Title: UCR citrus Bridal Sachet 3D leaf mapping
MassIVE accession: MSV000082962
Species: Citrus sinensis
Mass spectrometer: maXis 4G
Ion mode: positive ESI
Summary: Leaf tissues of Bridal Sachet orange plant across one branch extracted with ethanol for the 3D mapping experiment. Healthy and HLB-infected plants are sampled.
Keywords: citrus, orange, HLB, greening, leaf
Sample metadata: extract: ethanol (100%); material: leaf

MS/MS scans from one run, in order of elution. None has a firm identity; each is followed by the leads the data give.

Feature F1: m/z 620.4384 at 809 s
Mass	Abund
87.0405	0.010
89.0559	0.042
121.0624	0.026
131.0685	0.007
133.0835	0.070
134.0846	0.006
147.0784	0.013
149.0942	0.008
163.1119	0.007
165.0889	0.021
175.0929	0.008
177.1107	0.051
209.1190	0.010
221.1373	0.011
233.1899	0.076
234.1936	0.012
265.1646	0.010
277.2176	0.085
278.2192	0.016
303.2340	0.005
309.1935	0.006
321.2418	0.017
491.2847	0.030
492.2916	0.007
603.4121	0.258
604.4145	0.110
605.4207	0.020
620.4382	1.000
Tentatively Igepal CA, CC(C)(C)CC(C)(C)c1ccc(OCCOCCOCCOCCOCCOCCOCCOCCOCCO)cc1 (C32H58O10, [M+NH4]+). Likely class: Benzene and substituted derivatives.
Annotated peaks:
m/z 147.0784 C10H11O+
m/z 165.0889 C10H13O2+
m/z 177.1107 C8H17O4+
m/z 221.1373 C10H21O5+
m/z 233.1899 C16H25O+
m/z 265.1646 C12H25O6+
m/z 277.2176 C18H29O2+
m/z 321.2418 C20H33O3+
m/z 491.2847 C24H43O10+
m/z 603.4121 C32H59O10+
m/z 620.4382 C32H62NO10+ (precursor)
Ranked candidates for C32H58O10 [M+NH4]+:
Igepal CA, CC(C)(C)CC(C)(C)c1ccc(OCCOCCOCCOCCOCCOCCOCCOCCOCCO)cc1 (60%)
CCCCCCCCc1ccc(OCCOCCOCCOCCOCCOCCOCCOCCOCCO)cc1 (13%)
something else (27%)

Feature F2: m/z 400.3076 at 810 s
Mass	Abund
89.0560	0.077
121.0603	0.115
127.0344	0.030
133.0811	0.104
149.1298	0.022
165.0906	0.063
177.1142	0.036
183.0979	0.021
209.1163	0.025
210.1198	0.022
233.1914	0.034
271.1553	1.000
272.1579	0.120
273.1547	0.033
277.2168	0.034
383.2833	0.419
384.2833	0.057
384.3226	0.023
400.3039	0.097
Tentatively Triton X-45(n=4), CC(C)(C)CC(C)(C)c1ccc(OCCOCCOCCOCCO)cc1 (C22H38O5, [M+NH4]+). Likely class: Benzene and substituted derivatives. A better scan would help confirm this.
Annotated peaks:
m/z 165.0906 C10H13O2+
m/z 271.1553 C14H23O5+
m/z 400.3039 C22H42NO5+ (precursor)
Ranked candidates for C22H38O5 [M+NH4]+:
Triton X-45(n=4), CC(C)(C)CC(C)(C)c1ccc(OCCOCCOCCOCCO)cc1 (52%)
something else (48%)

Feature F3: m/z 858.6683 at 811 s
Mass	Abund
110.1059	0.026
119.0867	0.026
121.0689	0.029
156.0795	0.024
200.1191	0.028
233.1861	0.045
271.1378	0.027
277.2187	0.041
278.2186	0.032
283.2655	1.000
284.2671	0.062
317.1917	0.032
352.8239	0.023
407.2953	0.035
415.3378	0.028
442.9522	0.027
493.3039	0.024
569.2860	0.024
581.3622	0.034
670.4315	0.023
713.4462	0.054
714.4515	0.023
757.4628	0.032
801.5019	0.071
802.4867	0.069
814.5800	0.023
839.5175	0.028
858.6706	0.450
Ion formula C48H92NO11+; adduct and structure open. A better scan would help confirm this.

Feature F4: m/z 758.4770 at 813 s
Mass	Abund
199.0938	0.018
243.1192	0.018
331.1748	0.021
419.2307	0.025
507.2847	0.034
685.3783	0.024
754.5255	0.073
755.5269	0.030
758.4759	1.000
Ion formula C32H72NO18+; adduct and structure open. This ion alone may not settle the call.

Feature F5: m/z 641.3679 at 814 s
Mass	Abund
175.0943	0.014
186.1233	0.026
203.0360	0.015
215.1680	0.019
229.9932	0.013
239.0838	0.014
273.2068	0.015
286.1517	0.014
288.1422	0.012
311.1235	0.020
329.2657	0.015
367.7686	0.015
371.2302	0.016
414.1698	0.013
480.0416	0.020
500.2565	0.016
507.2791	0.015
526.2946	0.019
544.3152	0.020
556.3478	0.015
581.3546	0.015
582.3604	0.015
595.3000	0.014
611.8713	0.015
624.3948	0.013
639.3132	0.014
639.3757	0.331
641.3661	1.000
Ion formula C32H58KO10+; adduct and structure open. This ion alone may not settle the call.

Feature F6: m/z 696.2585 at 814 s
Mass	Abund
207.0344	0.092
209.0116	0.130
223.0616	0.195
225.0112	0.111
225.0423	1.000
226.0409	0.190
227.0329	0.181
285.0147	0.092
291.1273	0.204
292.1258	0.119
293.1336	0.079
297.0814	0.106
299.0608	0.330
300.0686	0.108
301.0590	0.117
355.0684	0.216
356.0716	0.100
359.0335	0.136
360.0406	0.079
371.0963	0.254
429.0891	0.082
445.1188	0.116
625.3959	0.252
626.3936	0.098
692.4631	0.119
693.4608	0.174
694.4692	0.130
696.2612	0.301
Reads as siloxane background ion.

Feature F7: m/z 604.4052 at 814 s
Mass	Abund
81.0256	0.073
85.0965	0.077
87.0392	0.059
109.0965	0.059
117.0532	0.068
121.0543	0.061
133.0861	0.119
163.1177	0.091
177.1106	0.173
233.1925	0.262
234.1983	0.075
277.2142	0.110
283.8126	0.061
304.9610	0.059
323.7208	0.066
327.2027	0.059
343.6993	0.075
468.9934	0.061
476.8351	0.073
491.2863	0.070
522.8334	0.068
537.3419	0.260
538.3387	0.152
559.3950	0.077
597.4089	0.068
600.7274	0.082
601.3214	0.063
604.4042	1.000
Tentative composition C28H62NO10S+. This spectrum alone may not be enough to confirm it.

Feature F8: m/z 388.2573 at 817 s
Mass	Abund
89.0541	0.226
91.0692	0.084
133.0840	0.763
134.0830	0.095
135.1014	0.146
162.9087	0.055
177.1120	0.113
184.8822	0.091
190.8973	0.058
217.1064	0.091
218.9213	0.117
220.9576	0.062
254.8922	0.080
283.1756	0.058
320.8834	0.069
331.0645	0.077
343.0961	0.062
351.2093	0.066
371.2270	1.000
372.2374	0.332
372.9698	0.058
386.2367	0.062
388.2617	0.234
[M+NH4]+ of C16H34O9, probably Octaethylene glycol, OCCOCCOCCOCCOCCOCCOCCOCCO. A better scan would help confirm this.
Annotated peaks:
m/z 133.0840 C6H13O3+
m/z 135.1014 C6H15O3+
m/z 177.1120 C8H17O4+
m/z 283.1756 C12H27O7+
m/z 371.2270 C16H35O9+
Ranked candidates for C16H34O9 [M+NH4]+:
Octaethylene glycol, OCCOCCOCCOCCOCCOCCOCCOCCO (80%)
something else (20%)

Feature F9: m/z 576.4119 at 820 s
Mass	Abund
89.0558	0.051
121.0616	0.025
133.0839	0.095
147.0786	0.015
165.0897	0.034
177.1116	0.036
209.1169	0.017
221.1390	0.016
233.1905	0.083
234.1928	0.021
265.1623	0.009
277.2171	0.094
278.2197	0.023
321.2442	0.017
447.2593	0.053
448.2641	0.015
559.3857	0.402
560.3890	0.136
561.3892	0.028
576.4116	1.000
[M+NH4]+ of C30H54O9, probably Anapoe-X-114, CC(C)(C)CC(C)(C)c1ccc(OCCOCCOCCOCCOCCOCCOCCOCCO)cc1. Likely class: Benzene and substituted derivatives.
Annotated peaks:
m/z 133.0839 C6H13O3+
m/z 165.0897 C10H13O2+
m/z 177.1116 C8H17O4+
m/z 209.1169 C12H17O3+
m/z 233.1905 C16H25O+
m/z 277.2171 C18H29O2+
m/z 447.2593 C22H39O9+
m/z 559.3857 C30H55O9+
m/z 576.4116 C30H58NO9+ (precursor)
Ranked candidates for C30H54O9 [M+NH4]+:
Anapoe-X-114, CC(C)(C)CC(C)(C)c1ccc(OCCOCCOCCOCCOCCOCCOCCOCCO)cc1 (75%)
CCCCCCCCc1ccc(OCCOCCOCCOCCOCCOCCOCCOCCO)cc1 (4%)
something else (21%)

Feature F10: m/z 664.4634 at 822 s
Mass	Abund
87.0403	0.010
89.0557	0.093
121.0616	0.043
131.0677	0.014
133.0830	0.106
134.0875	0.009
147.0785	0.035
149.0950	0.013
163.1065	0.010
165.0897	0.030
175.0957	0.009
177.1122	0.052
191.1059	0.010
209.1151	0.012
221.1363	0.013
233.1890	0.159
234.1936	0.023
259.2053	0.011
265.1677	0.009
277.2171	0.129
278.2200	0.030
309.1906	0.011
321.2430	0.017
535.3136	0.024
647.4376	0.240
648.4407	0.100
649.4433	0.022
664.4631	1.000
Tentatively Oxtoxynol-10, CC(C)(C)CC(C)(C)c1ccc(OCCOCCOCCOCCOCCOCCOCCOCCOCCOCCO)cc1 (C34H62O11, [M+NH4]+). Likely class: Benzene and substituted derivatives.
Annotated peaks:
m/z 147.0785 C10H11O+
m/z 149.0950 C10H13O+
m/z 165.0897 C10H13O2+
m/z 177.1122 C8H17O4+
m/z 191.1059 C12H15O2+
m/z 209.1151 C12H17O3+
m/z 221.1363 C10H21O5+
m/z 233.1890 C16H25O+
m/z 259.2053 C18H27O+
m/z 277.2171 C18H29O2+
m/z 309.1906 C14H29O7+
m/z 321.2430 C20H33O3+
m/z 535.3136 C26H47O11+
m/z 647.4376 C34H63O11+
m/z 664.4631 C34H66NO11+ (precursor)
Ranked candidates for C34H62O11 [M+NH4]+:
Oxtoxynol-10, CC(C)(C)CC(C)(C)c1ccc(OCCOCCOCCOCCOCCOCCOCCOCCOCCOCCO)cc1 (60%)
CCCCCCCCc1ccc(OCCOCCOCCOCCOCCOCCOCCOCCOCCOCCO)cc1 (10%)
CCCCCC(C)(C)c1ccc(OCCOCCOCCOCCOCCOCCOCCOCCOCCOCCO)cc1 (4%)
something else (26%)

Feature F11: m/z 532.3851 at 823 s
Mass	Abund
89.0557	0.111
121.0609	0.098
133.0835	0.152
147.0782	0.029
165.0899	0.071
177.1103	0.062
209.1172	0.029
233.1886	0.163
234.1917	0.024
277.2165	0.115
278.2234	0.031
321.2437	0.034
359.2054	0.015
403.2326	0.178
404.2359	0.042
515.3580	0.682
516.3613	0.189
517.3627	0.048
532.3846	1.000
[M+NH4]+ of C28H50O8, probably CC(C)(C)CC(C)(C)c1ccc(OCCOCCOCCOCCOCCOCCOCCO)cc1. Likely class: Benzene and substituted derivatives.
Annotated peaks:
m/z 165.0899 C10H13O2+
m/z 209.1172 C12H17O3+
m/z 233.1886 C16H25O+
m/z 277.2165 C18H29O2+
m/z 403.2326 C20H35O8+
m/z 515.3580 C28H51O8+
m/z 532.3846 C28H54NO8+ (precursor)
Ranked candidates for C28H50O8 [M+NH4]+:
CC(C)(C)CC(C)(C)c1ccc(OCCOCCOCCOCCOCCOCCOCCO)cc1 (76%)
CCCCCC(C)(C)c1ccc(OCCOCCOCCOCCOCCOCCOCCO)cc1 (4%)
something else (20%)

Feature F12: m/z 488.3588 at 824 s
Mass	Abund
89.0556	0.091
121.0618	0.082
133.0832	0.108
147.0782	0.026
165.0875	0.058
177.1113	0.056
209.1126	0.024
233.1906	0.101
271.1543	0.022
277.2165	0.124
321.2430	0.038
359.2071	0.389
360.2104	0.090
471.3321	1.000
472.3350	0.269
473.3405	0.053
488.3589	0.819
[M+NH4]+ of C26H46O7, probably CC(C)(C)CC(C)(C)c1ccc(OCCOCCOCCOCCOCCOCCO)cc1. Likely class: Benzene and substituted derivatives.
Annotated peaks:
m/z 233.1906 C16H25O+
m/z 359.2071 C18H31O7+
m/z 471.3321 C26H47O7+
m/z 488.3589 C26H50NO7+ (precursor)
Ranked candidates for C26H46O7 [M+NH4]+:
CC(C)(C)CC(C)(C)c1ccc(OCCOCCOCCOCCOCCOCCO)cc1 (77%)
something else (23%)

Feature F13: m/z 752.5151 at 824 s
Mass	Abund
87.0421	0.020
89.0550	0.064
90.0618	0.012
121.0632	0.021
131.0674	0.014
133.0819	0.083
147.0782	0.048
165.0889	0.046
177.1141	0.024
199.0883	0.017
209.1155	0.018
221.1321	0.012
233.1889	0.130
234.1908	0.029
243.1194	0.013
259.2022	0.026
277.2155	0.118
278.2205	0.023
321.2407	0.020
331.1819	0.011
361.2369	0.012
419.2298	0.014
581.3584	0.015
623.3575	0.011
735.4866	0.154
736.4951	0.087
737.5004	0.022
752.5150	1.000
[M+NH4]+ of C38H70O13; a weak lead is CC(C)(C)CC(C)(C)c1ccc(OCCOCCOCCOCCOCCOCCOCCOCCOCCOCCOCCOCCO)cc1 or something close to it.
Annotated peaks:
m/z 121.0632 C8H9O+
m/z 165.0889 C10H13O2+
m/z 209.1155 C12H17O3+
m/z 221.1321 C17H17+
m/z 233.1889 C16H25O+
m/z 243.1194 C12H19O5+
m/z 259.2022 C18H27O+
m/z 277.2155 C18H29O2+
m/z 321.2407 C20H33O3+
m/z 361.2369 C22H33O4+
m/z 419.2298 C20H35O9+
m/z 623.3575 C30H55O13+
m/z 735.4866 C38H71O13+
m/z 752.5150 C38H74NO13+ (precursor)
Ranked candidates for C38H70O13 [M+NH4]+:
CC(C)(C)CC(C)(C)c1ccc(OCCOCCOCCOCCOCCOCCOCCOCCOCCOCCOCCOCCO)cc1 (47%)
CCCCCCCCc1ccc(OCCOCCOCCOCCOCCOCCOCCOCCOCCOCCOCCOCCO)cc1 (12%)
something else (41%)

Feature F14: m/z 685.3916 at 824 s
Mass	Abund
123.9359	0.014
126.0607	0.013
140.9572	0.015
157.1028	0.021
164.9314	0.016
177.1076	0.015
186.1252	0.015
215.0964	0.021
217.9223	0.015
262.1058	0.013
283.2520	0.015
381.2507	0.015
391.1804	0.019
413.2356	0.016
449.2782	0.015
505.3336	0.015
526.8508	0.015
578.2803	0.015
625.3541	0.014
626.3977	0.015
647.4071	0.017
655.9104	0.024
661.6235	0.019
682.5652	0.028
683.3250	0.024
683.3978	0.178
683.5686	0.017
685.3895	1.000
Ion formula C34H62KO11+; adduct and structure open. This ion alone may not settle the call.

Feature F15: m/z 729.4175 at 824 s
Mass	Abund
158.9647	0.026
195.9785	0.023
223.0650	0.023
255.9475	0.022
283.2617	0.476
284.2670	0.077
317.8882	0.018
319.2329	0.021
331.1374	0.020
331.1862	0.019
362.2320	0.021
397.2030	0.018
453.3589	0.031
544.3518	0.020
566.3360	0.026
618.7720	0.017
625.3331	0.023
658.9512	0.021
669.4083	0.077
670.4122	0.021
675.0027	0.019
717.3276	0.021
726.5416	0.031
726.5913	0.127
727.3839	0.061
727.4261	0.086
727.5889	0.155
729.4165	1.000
Ion formula C36H66KO12+; adduct and structure open. This ion alone may not settle the call.
